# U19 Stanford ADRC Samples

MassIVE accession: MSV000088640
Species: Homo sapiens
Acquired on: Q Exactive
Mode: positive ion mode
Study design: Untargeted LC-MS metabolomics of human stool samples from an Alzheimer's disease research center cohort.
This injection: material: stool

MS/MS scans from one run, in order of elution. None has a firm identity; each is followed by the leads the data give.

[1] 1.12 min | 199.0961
69.0703 <152> (C5H9+ (C5H6O4 lost))
74.0968 <137>
85.0286 <134> (C4H5O2+ (C6H10O2 lost))
93.0700 <188> (C7H9+ (C3H6O4 lost))
95.0492 <470> (C6H7O+ (C4H8O3 lost))
99.0441 <200> (C5H7O2+ (C5H8O2 lost))
99.0805 <150> (C6H11O+ (C4H4O3 lost))
109.0651 <200> (C7H9O+ (C3H6O3 lost))
123.0444 <149> (C7H7O2+ (C3H8O2 lost))
125.0601 <146> (C7H9O2+ (C3H6O2 lost))
126.0917 <195>
127.0759 <165> (C7H11O2+ (C3H4O2 lost))
128.9511 <570>
135.0808 <239> (C9H11O+ (CH2O2 + H2O lost))
135.9459 <168>
139.0757 <165> (C8H11O2+ (C2H4O2 lost))
153.0912 <344> (C9H13O2+ (CH2O2 lost))
154.0866 <999>
155.0703 <141> (C8H11O3+ (C2H4O lost))
158.9618 <244>
181.0861 <195> (C10H13O3+ (H2O lost))
199.0943 <274>
Assignment: C10H15O4+; most likely C10H14O4 as [M+H]+. No structure assigned. A better scan would help confirm this.

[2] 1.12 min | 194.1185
58.0656 <123> (C3H8N+ (C8H8O2 lost))
73.0287 <67> (C3H5O2+ (C8H11N lost))
89.0598 <341>
107.0492 <47> (C7H7O+ (C4H9NO lost))
108.0811 <32> (C7H10N+ (C4H6O2 lost))
109.9588 <68>
125.9645 <33>
126.9725 <35>
131.9514 <50>
133.0863 <101>
133.1016 <62> (C10H13+ (CH3NO2 lost))
135.0444 <493> (C8H7O2+ (C3H9N lost))
135.0806 <34> (C9H11O+ (C2H5NO lost))
141.9710 <50>
142.9787 <32>
149.0599 <32> (C9H9O2+ (C2H7N lost))
149.0963 <34> (C10H13O+ (CH3NO lost))
150.0916 <45> (C9H12NO+ (C2H4O lost))
170.9734 <64>
172.9788 <32>
178.0868 <65> (C10H12NO2+ (CH4 lost))
194.1181 <999> (C11H16NO2+ (precursor))
Assignment: C11H16NO2+; most likely C11H15NO2 as [M+H]+. No structure assigned. A better scan would help confirm this.

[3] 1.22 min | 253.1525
87.0442 <259> (C4H7O2+ (C7H15N2NaO lost))
89.0598 <128>
95.0604 <198> (C5H7N2+ (C6H15NaO3 lost))
103.0391 <301> (C4H7O3+ (C7H15N2Na lost))
112.0872 <113>
121.0860 <45> (C5H13O3+ (C6H9N2Na lost))
131.0709 <65> (C6H11O3+ (C5H11N2Na lost))
133.0864 <110>
135.0806 <68> (C9H11O+ (C2H11N2NaO2 lost))
140.0686 <118> (C5H11NNaO2+ (C6H11NO lost))
146.0969 <41> (C10H12N+ (CH10NNaO3 lost))
154.0842 <144> (C6H13NNaO2+ (C5H9NO lost))
172.0760 <116>
190.0865 <78>
195.0661 <42>
207.1230 <50>
208.0975 <85>
218.0809 <63>
236.0914 <43>
236.1764 <107>
237.1234 <50>
253.1527 <999> (C11H22N2NaO3+ (precursor))
Assignment: Ion formula probably C11H22N2NaO3+. A better scan would help confirm this.

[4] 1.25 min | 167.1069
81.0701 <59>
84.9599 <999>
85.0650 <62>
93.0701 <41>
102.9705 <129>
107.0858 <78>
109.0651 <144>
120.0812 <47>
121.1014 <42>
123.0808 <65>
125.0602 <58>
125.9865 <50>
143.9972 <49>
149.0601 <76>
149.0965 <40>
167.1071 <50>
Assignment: C10H15O2+; most likely C10H14O2 as [M+H]+. No structure assigned. Much of the strong signal is not assigned to this ion.

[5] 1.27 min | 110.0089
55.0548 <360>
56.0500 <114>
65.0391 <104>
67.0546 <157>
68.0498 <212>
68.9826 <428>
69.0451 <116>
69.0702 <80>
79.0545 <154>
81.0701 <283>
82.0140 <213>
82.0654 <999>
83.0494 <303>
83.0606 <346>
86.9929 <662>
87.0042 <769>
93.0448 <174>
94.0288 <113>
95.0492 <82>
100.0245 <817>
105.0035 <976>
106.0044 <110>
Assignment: Likely magnesium adduct ion: MgC3H4NO2+.

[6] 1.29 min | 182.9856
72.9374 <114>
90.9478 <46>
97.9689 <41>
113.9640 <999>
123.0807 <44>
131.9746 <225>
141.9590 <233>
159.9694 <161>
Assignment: Reads as inorganic or metal-containing ion.

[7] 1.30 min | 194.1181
58.0656 <129> (C3H8N+ (C8H8O2 lost))
70.0654 <24> (C4H8N+ (C7H8O2 lost))
73.0287 <41> (C3H5O2+ (C8H11N lost))
87.0441 <41> (C4H7O2+ (C7H9N lost))
89.0598 <330>
107.0492 <31> (C7H7O+ (C4H9NO lost))
109.9587 <28>
120.0809 <26> (C8H10N+ (C3H6O2 lost))
126.9723 <27>
133.0863 <65>
135.0444 <400> (C8H7O2+ (C3H9N lost))
135.1173 <33> (C10H15+ (CHNO2 lost))
142.9787 <26>
149.0597 <45> (C9H9O2+ (C2H7N lost))
149.9615 <30>
153.0913 <24> (C9H13O2+ (C2H3N lost))
170.9733 <45>
172.9778 <39>
176.0712 <28>
176.1074 <37> (C11H14NO+ (H2O lost))
178.0865 <29> (C10H12NO2+ (CH4 lost))
194.1181 <999> (C11H16NO2+ (precursor))
Assignment: Ion formula probably C11H16NO2+.
Ranked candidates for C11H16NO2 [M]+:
  30% (3-carboxyphenyl)methyl-trimethylazanium, C[N+](C)(C)Cc1cccc(C(=O)O)c1
  5% (4-carboxyphenyl)methyl-trimethylazanium, C[N+](C)(C)Cc1ccc(C(=O)O)cc1
  65% not listed

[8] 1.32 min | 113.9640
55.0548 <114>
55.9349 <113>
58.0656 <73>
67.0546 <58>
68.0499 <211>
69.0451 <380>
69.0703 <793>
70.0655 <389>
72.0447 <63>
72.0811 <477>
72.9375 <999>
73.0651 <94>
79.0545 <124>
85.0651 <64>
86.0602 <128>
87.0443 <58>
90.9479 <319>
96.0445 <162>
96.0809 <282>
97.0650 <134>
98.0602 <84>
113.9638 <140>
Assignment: Likely iron adduct ion: FeC2H4NO+.
